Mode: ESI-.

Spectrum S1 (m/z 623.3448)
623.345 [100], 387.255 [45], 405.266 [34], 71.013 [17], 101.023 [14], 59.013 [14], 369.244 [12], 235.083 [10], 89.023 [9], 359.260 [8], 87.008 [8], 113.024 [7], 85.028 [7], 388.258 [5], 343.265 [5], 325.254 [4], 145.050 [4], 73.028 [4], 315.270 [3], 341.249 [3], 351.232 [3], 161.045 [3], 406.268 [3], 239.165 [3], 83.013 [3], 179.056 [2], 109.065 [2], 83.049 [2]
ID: Tentative formulas, best first: C34H47N4O7- 0.25. CE 27.5.

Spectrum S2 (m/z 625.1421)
153.019 [100] = C7H5O4-, 109.029 [67] = C6H5O2-, 151.003 [55], 206.993 [27], 625.142 [23] = C27H29O17- precursor, 107.013 [16], 178.998 [14], 163.003 [13], 459.116 [11] = C19H23O13-, 487.109 [10] = C20H23O14-, 269.046 [9] = C15H9O5-, 65.002 [9], 59.013 [8], 271.026 [7], 71.013 [7], 83.013 [7], 515.105 [6] = C21H23O15-, 125.024 [5] = C6H5O3-, 375.277 [5], 137.024 [5] = C7H5O3-, 146.082 [4], 193.013 [4] = C9H5O5-, 169.014 [4] = C7H5O5-, 139.003 [4], 85.029 [4], 166.998 [4], 243.030 [4], 113.024 [4]
ID: C27H29O17-; most likely C27H30O17 as [M-H]-. No structure assigned. CE 27.5.

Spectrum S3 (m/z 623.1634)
163.040 [100] = C9H7O3-, 119.049 [91] = C8H7O-, 623.160 [88] = C28H31O16- precursor, 151.003 [37], 59.013 [18], 71.013 [13], 107.013 [9], 125.024 [9] = C6H5O3-, 519.319 [9], 101.023 [8], 85.029 [7], 113.024 [7] = C5H5O3-, 271.063 [7], 83.013 [6], 65.002 [6], 164.043 [6], 253.051 [6] = C15H9O4-, 89.023 [5], 61.987 [5], 93.034 [4], 189.019 [4], 120.053 [4], 254.054 [4], 73.028 [4], 137.024 [4], 152.011 [4], 225.113 [4], 285.041 [3]
ID: Best ion formula, uncertain: C28H31O16-. CE 27.5.

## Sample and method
Organism listed for the study: Ormosia hosiei
Instrument: Q Exactive
Project: Reference metabolome of Ormosia hosiei, several tissues, redundant spectra removed
